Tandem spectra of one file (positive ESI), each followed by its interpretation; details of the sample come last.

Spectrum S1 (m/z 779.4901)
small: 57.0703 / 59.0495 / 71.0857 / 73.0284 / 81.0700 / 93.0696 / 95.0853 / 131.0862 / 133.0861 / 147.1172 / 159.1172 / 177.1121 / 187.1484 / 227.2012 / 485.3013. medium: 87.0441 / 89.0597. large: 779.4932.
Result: Small ions: 159.1172 C12H15+, 147.1172 C11H15+, 131.0862 C10H11+, 95.0853 C7H11+, 93.0696 C7H9+, 89.0597 C4H9O2+, 87.0441 C4H7O2+, 81.0700 C6H9+, 73.0284 C3H5O2+, 71.0857 C5H11+, 59.0495 C3H7O+, 57.0703 C4H9+. Possible markers: 89.0597 (polyethylene glycol unit). No confident formula. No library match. Retention time: 474 s.

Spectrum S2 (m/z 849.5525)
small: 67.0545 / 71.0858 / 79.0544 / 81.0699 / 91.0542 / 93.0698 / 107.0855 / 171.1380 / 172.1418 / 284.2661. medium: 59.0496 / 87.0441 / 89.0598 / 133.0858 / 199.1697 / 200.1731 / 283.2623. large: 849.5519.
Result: Tentatively CCCCCCCCCC(=O)OCCOCCOCCOCCOCCOCCOCCOCCOCCOCCOCCOCCOC(=O)CCCCCCC or a related isomer (C42H82O15, [M+Na]+). This ion alone may not settle the call. Retention time: 475 s.
Peaks: 59.0496 = C3H7O+; 67.0545 = C5H7+; 71.0858 = C5H11+; 79.0544 = C6H7+; 81.0699 = C6H9+; 87.0441 = C4H7O2+; 89.0598 = C4H9O2+; 91.0542 = C7H7+; 93.0698 = C7H9+; 107.0855 = C8H11+; 171.1380 = C10H19O2+; 199.1697 = C12H23O2+; 283.2623 = C18H35O2+; 849.5519 = C42H82NaO15+ precursor

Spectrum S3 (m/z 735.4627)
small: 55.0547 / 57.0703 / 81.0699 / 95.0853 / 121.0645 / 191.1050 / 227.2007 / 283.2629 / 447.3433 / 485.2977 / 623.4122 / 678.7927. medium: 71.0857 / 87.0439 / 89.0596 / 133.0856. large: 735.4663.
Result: Ion formula probably C36H72KO12+. This ion alone may not settle the call. Retention time: 477 s.
Peaks: 55.0547 = C4H7+; 57.0703 = C4H9+; 71.0857 = C5H11+; 81.0699 = C6H9+; 87.0439 = C4H7O2+; 89.0596 = C4H9O2+; 95.0853 = C7H11+; 121.0645 = C8H9O+; 227.2007 = C14H27O2+; 283.2629 = C18H35O2+; 485.2977 = C22H45O11+; 735.4663 = C36H72KO12+ precursor

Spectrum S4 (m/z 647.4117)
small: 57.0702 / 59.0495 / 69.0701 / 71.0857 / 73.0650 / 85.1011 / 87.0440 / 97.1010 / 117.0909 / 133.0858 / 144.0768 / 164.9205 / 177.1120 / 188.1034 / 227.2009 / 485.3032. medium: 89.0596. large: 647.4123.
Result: Small ions: 89.0596 C4H9O2+, 87.0440 C4H7O2+, 85.1011 C6H13+, 71.0857 C5H11+, 69.0701 C5H9+, 59.0495 C3H7O+, 57.0702 C4H9+. Possible markers: 89.0596 (polyethylene glycol unit). No confident formula. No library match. Retention time: 479 s.

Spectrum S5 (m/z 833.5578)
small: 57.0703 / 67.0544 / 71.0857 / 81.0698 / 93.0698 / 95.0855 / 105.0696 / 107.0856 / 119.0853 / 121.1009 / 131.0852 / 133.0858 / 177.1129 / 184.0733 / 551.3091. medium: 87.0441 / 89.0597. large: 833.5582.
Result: Ion formula probably C42H82NaO14+. This ion alone may not settle the call. Retention time: 480 s.
Peaks: 57.0703 = C4H9+; 67.0544 = C5H7+; 71.0857 = C5H11+; 81.0698 = C6H9+; 87.0441 = C4H7O2+; 89.0597 = C4H9O2+; 93.0698 = C7H9+; 95.0855 = C7H11+; 105.0696 = C8H9+; 107.0856 = C8H11+; 119.0853 = C9H11+; 121.1009 = C9H13+; 131.0852 = C10H11+; 177.1129 = C8H17O4+; 184.0733 = C9H12O4+•; 551.3091 = C26H47O12+; 833.5582 = C42H82NaO14+ precursor

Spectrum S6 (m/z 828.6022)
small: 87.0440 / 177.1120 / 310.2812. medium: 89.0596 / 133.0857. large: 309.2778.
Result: Tentatively CCCCCCCCC=CCCCCCCCC(=O)OCCOCCOCCOCCOCCOCCOCCOCCOCCOCCOCCOCCO or a related isomer (C42H82O14, [M+NH4]+). Retention time: 480 s.
Peaks: 87.0440 = C4H7O2+; 89.0596 = C4H9O2+; 177.1120 = C8H17O4+; 309.2778 = C20H37O2+
Ranked candidates for C42H82O14 [M+NH4]+: CCCCCCCCC=CCCCCCCCC(=O)OCCOCCOCCOCCOCCOCCOCCOCCOCCOCCOCCOCCO 69%; not listed 31%

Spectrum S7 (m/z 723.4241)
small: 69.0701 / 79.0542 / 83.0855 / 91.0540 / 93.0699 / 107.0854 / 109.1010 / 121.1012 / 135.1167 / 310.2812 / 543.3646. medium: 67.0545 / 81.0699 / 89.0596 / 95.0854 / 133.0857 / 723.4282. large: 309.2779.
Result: Small ions: 135.1167 C10H15+, 121.1012 C9H13+, 109.1010 C8H13+, 107.0854 C8H11+, 95.0854 C7H11+, 93.0699 C7H9+, 91.0540 C7H7+, 89.0596 C4H9O2+, 83.0855 C6H11+, 81.0699 C6H9+, 79.0542 C6H7+, 69.0701 C5H9+, 67.0545 C5H7+. Possible markers: 89.0596 (polyethylene glycol unit). No confident formula. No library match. Retention time: 483 s.

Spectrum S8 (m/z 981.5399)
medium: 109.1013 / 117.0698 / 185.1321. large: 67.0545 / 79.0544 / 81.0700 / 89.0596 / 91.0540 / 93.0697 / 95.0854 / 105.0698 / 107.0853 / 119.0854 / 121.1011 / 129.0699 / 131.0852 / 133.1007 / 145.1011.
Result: Small ions: 145.1011 C11H13+, 131.0852 C10H11+, 129.0699 C10H9+, 121.1011 C9H13+, 119.0854 C9H11+, 117.0698 C9H9+, 109.1013 C8H13+, 107.0853 C8H11+, 105.0698 C8H9+, 95.0854 C7H11+, 93.0697 C7H9+, 91.0540 C7H7+, 89.0596 C4H9O2+, 81.0700 C6H9+, 79.0544 C6H7+, 67.0545 C5H7+. Possible markers: 91.0540 (benzyl or tropylium), 89.0596 (polyethylene glycol unit). No confident formula. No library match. Retention time: 483 s.

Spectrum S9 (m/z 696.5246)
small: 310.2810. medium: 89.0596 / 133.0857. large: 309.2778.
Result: Tentatively CCCCCCCCC=CCCCCCCCC(=O)OCCOCCOCCOCCOCCOCCOCCOCCOCCO or a related isomer (C36H70O11, [M+NH4]+). Likely class: Fatty Acyls. Retention time: 484 s.
Peaks: 89.0596 = C4H9O2+; 309.2778 = C20H37O2+
Ranked candidates for C36H70O11 [M+NH4]+: CCCCCCCCC=CCCCCCCCC(=O)OCCOCCOCCOCCOCCOCCOCCOCCOCCO 65%; not listed 35%

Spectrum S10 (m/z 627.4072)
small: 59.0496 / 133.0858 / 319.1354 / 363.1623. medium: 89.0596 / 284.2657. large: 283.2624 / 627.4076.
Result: Ion formula probably C32H60NaO10+. Retention time: 484 s.
Peaks: 59.0496 = C3H7O+; 89.0596 = C4H9O2+; 283.2624 = C18H35O2+; 319.1354 = C12H24NaO8+; 627.4076 = C32H60NaO10+ precursor
Ranked candidates for C32H60O10 [M+Na]+: Tween 80, CCCCCCCCC=CCCCCCCCC(=O)OCCOCC(OCCO)C1OCC(OCCO)C1OCCO 14%; CCCCCCCCC=CCCCCCCCC(=O)OCCOCCOCCOCCOCCOCCOCC(=O)O (in silico) 3%; not listed 83%

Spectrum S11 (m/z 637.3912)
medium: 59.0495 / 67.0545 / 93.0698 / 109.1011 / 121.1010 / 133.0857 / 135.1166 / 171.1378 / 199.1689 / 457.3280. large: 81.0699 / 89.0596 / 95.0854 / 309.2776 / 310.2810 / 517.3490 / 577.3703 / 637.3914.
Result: Neutral losses: C2H4O2 to 577.3703, C6H12O6 to 457.3280. Small ions: 135.1166 C10H15+, 121.1010 C9H13+, 109.1011 C8H13+, 95.0854 C7H11+, 93.0698 C7H9+, 89.0596 C4H9O2+, 81.0699 C6H9+, 67.0545 C5H7+, 59.0495 C3H7O+. Possible markers: 89.0596 (polyethylene glycol unit). No confident formula. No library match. Retention time: 485 s.

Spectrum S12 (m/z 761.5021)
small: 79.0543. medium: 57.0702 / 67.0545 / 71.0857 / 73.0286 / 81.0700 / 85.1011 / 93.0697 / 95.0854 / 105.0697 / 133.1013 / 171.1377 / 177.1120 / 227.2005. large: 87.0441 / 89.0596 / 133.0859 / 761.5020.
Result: Tentatively CCCCCCCCCCCC(=O)OCCOCCOCCOCCOCCOCCOCCOCCOCCOCCOC(=O)CCCCC or a related isomer (C38H74O13, [M+Na]+). This ion alone may not settle the call. Retention time: 485 s.
Peaks: 57.0702 = C4H9+; 67.0545 = C5H7+; 71.0857 = C5H11+; 73.0286 = C3H5O2+; 79.0543 = C6H7+; 81.0700 = C6H9+; 85.1011 = C6H13+; 87.0441 = C4H7O2+; 89.0596 = C4H9O2+; 93.0697 = C7H9+; 95.0854 = C7H11+; 105.0697 = C8H9+; 171.1377 = C10H19O2+; 177.1120 = C8H17O4+; 227.2005 = C14H27O2+; 761.5020 = C38H74NaO13+ precursor

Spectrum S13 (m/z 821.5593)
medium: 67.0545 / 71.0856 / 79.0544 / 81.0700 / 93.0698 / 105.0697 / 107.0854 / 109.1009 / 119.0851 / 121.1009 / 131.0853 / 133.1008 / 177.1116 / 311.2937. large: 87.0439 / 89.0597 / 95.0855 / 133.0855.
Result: C41H82NaO14+; most likely C41H82O14 as [M+Na]+. No structure assigned. This ion alone may not settle the call. Retention time: 487 s.
Peaks: 67.0545 = C5H7+; 71.0856 = C5H11+; 79.0544 = C6H7+; 81.0700 = C6H9+; 87.0439 = C4H7O2+; 89.0597 = C4H9O2+; 93.0698 = C7H9+; 95.0855 = C7H11+; 105.0697 = C8H9+; 107.0854 = C8H11+; 109.1009 = C8H13+; 119.0851 = C9H11+; 121.1009 = C9H13+; 131.0853 = C10H11+; 177.1116 = C8H17O4+; 311.2937 = C20H39O2+

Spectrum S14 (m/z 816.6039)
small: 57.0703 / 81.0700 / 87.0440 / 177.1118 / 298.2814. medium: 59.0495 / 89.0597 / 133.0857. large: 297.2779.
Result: C41H86NO14+; most likely C41H82O14 as [M+NH4]+. No structure assigned. Retention time: 487 s.
Peaks: 57.0703 = C4H9+; 59.0495 = C3H7O+; 81.0700 = C6H9+; 87.0440 = C4H7O2+; 89.0597 = C4H9O2+; 177.1118 = C8H17O4+; 297.2779 = C19H37O2+
Ranked candidates for C41H82O14 [M+NH4]+: CCCCCCCCCCCCCCCCC(=O)OCCOCCOCCOCCOCCOCCOCCOCCOCCOCCOCCOCCO (in silico) 13%; not listed 87%

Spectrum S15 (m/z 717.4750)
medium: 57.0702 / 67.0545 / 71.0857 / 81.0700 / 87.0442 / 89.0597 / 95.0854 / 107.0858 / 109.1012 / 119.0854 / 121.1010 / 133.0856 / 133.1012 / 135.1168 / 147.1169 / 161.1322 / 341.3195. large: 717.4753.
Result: Tentatively CCCCCCCCCCCC(=O)OCCOCCOCCOCCOCCOCCOCCOCCOCCOC(=O)CCCCC or a related isomer (C36H70O12, [M+Na]+). This ion alone may not settle the call. Retention time: 488 s.
Peaks: 57.0702 = C4H9+; 67.0545 = C5H7+; 71.0857 = C5H11+; 81.0700 = C6H9+; 87.0442 = C4H7O2+; 89.0597 = C4H9O2+; 95.0854 = C7H11+; 107.0858 = C8H11+; 109.1012 = C8H13+; 119.0854 = C9H11+; 121.1010 = C9H13+; 135.1168 = C10H15+; 147.1169 = C11H15+; 161.1322 = C12H17+; 717.4753 = C36H70NaO12+ precursor

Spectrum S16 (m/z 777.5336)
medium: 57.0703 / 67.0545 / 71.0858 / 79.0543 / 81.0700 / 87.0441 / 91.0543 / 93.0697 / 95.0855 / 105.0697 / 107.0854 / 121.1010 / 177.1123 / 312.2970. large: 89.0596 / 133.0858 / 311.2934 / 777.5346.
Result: Ion formula probably C39H78NaO13+. This ion alone may not settle the call. Retention time: 488 s.
Peaks: 57.0703 = C4H9+; 67.0545 = C5H7+; 71.0858 = C5H11+; 79.0543 = C6H7+; 81.0700 = C6H9+; 87.0441 = C4H7O2+; 89.0596 = C4H9O2+; 91.0543 = C7H7+; 93.0697 = C7H9+; 95.0855 = C7H11+; 105.0697 = C8H9+; 107.0854 = C8H11+; 121.1010 = C9H13+; 177.1123 = C8H17O4+; 311.2934 = C20H39O2+; 777.5346 = C39H78NaO13+ precursor

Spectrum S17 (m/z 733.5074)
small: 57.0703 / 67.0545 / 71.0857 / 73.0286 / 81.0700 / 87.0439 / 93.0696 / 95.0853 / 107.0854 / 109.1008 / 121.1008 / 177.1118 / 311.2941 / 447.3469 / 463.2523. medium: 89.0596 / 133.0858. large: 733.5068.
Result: C37H74NaO12+; most likely C37H74O12 as [M+Na]+. No structure assigned. This ion alone may not settle the call. Retention time: 489 s.
Peaks: 57.0703 = C4H9+; 67.0545 = C5H7+; 71.0857 = C5H11+; 73.0286 = C3H5O2+; 81.0700 = C6H9+; 87.0439 = C4H7O2+; 89.0596 = C4H9O2+; 93.0696 = C7H9+; 95.0853 = C7H11+; 107.0854 = C8H11+; 109.1008 = C8H13+; 121.1008 = C9H13+; 177.1118 = C8H17O4+; 311.2941 = C20H39O2+; 463.2523 = C20H40NaO10+; 733.5068 = C37H74NaO12+ precursor

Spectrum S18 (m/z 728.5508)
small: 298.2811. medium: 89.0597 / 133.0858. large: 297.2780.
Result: C37H78NO12+; most likely C37H74O12 as [M+NH4]+. No structure assigned. Retention time: 489 s.
Peaks: 89.0597 = C4H9O2+; 297.2780 = C19H37O2+
Ranked candidates for C37H74O12 [M+NH4]+: CCCCCCCCCCCCCCCCC(=O)OCCOCCOCCOCCOCCOCCOCCOCCOCCOCCO (in silico) 19%; not listed 81%

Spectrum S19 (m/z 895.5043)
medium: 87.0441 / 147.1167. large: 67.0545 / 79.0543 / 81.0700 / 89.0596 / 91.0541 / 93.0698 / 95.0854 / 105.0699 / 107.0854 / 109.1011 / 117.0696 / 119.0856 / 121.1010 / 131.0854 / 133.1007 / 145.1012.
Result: Small ions: 147.1167 C11H15+, 145.1012 C11H13+, 131.0854 C10H11+, 121.1010 C9H13+, 119.0856 C9H11+, 117.0696 C9H9+, 109.1011 C8H13+, 107.0854 C8H11+, 105.0699 C8H9+, 95.0854 C7H11+, 93.0698 C7H9+, 91.0541 C7H7+, 89.0596 C4H9O2+, 87.0441 C4H7O2+, 81.0700 C6H9+, 79.0543 C6H7+, 67.0545 C5H7+. Possible markers: 91.0541 (benzyl or tropylium), 89.0596 (polyethylene glycol unit). No confident formula. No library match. Retention time: 490 s.

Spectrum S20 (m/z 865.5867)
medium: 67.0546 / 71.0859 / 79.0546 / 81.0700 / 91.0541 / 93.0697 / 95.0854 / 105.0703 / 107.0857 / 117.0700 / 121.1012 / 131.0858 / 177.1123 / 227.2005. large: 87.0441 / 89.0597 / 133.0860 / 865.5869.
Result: C43H86NaO15+; most likely C43H86O15 as [M+Na]+. No structure assigned. This ion alone may not settle the call. Retention time: 490 s.
Peaks: 67.0546 = C5H7+; 71.0859 = C5H11+; 79.0546 = C6H7+; 81.0700 = C6H9+; 87.0441 = C4H7O2+; 89.0597 = C4H9O2+; 91.0541 = C7H7+; 93.0697 = C7H9+; 95.0854 = C7H11+; 105.0703 = C8H9+; 107.0857 = C8H11+; 117.0700 = C9H9+; 121.1012 = C9H13+; 131.0858 = C10H11+; 177.1123 = C8H17O4+; 227.2005 = C14H27O2+; 865.5869 = C43H86NaO15+ precursor

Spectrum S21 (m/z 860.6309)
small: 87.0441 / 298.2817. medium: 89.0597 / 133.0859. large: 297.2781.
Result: C43H90NO15+; most likely C43H86O15 as [M+NH4]+. No structure assigned. Retention time: 491 s.
Peaks: 87.0441 = C4H7O2+; 89.0597 = C4H9O2+; 297.2781 = C19H37O2+
Ranked candidates for C43H86O15 [M+NH4]+: CCCCCCCCCCCCCCCCC(=O)OCCOCCOCCOCCOCCOCCOCCOCCOCCOCCOCCOCCOCCO (in silico) 18%; not listed 82%

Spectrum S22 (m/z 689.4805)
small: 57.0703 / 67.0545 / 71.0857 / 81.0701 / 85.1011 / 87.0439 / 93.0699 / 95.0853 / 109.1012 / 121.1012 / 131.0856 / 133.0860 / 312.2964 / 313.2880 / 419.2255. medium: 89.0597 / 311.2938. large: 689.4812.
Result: Small ions: 131.0856 C10H11+, 121.1012 C9H13+, 109.1012 C8H13+, 95.0853 C7H11+, 93.0699 C7H9+, 89.0597 C4H9O2+, 87.0439 C4H7O2+, 85.1011 C6H13+, 81.0701 C6H9+, 71.0857 C5H11+, 67.0545 C5H7+, 57.0703 C4H9+. Possible markers: 89.0597 (polyethylene glycol unit). Formula candidates: C37H69O11+ (95% of fragment height). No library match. Retention time: 491 s.

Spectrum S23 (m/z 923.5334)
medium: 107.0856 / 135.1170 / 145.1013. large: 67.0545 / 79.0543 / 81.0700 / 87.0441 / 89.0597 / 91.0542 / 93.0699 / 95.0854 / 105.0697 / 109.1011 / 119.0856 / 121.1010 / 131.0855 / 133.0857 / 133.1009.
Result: Small ions: 145.1013 C11H13+, 135.1170 C10H15+, 131.0855 C10H11+, 121.1010 C9H13+, 119.0856 C9H11+, 109.1011 C8H13+, 107.0856 C8H11+, 105.0697 C8H9+, 95.0854 C7H11+, 93.0699 C7H9+, 91.0542 C7H7+, 89.0597 C4H9O2+, 87.0441 C4H7O2+, 81.0700 C6H9+, 79.0543 C6H7+, 67.0545 C5H7+. Possible markers: 91.0542 (benzyl or tropylium), 89.0597 (polyethylene glycol unit). No confident formula. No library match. Retention time: 492 s.

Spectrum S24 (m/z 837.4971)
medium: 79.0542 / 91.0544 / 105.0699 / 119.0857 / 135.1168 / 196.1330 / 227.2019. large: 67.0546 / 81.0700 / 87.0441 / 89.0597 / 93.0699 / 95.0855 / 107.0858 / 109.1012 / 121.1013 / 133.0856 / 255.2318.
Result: Small ions: 135.1168 C10H15+, 121.1013 C9H13+, 119.0857 C9H11+, 109.1012 C8H13+, 107.0858 C8H11+, 105.0699 C8H9+, 95.0855 C7H11+, 93.0699 C7H9+, 91.0544 C7H7+, 89.0597 C4H9O2+, 87.0441 C4H7O2+, 81.0700 C6H9+, 79.0542 C6H7+, 67.0546 C5H7+. Possible markers: 91.0544 (benzyl or tropylium), 89.0597 (polyethylene glycol unit). No confident formula. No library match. Retention time: 492 s.

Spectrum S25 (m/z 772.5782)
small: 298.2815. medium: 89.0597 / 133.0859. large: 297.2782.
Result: C39H82NO13+; most likely C39H78O13 as [M+NH4]+. No structure assigned. Retention time: 493 s.
Peaks: 89.0597 = C4H9O2+; 297.2782 = C19H37O2+
Ranked candidates for C39H78O13 [M+NH4]+: CCCCCCCCCCCCCCCCC(=O)OCCOCCOCCOCCOCCOCCOCCOCCOCCOCCOCCO (in silico) 19%; not listed 81%

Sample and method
Sample origin: Homo sapiens
Instrument: Q Exactive
Study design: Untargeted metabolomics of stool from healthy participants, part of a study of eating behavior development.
Clinical group: healthy
Material: stool
Method: C18 RP-UHPLC, Q Exactive, positive mode
Extract: ethanol-water (9:1)
Project: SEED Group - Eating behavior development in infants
